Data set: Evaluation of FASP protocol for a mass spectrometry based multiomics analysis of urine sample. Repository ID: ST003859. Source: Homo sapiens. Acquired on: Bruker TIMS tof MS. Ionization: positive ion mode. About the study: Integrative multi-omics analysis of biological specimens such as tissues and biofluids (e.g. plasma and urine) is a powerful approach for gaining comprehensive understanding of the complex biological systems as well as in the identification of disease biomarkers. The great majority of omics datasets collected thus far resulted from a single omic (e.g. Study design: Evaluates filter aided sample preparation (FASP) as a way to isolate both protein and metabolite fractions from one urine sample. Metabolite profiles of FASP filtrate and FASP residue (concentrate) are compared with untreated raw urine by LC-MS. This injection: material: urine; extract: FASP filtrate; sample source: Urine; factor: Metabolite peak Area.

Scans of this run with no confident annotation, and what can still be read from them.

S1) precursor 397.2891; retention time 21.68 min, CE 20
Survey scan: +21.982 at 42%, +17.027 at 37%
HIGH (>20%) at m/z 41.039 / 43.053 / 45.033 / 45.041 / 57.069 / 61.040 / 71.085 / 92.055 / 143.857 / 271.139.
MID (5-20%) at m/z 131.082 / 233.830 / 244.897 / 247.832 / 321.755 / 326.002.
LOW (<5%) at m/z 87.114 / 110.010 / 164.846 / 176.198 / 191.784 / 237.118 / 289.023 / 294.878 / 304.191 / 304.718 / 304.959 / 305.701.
By mass alone: 71.085 C5H11+, 57.069 C4H9+, 45.033 C2H5O+, 43.053 C3H7+, 41.039 C3H5+.

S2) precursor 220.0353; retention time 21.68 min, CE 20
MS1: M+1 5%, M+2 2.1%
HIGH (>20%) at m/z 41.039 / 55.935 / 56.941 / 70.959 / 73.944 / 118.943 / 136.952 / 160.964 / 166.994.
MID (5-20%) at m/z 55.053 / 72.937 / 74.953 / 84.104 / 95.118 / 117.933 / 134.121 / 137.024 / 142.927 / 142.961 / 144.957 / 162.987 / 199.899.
Reads as inorganic or metal-containing ion. Estimated probability 0.65.

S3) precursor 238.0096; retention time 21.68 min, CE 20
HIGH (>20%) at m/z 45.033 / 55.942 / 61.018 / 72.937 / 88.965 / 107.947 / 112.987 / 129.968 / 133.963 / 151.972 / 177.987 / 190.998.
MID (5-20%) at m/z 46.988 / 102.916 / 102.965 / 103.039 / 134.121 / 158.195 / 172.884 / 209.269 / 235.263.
Reads as inorganic or metal-containing ion. Estimated probability 0.65.
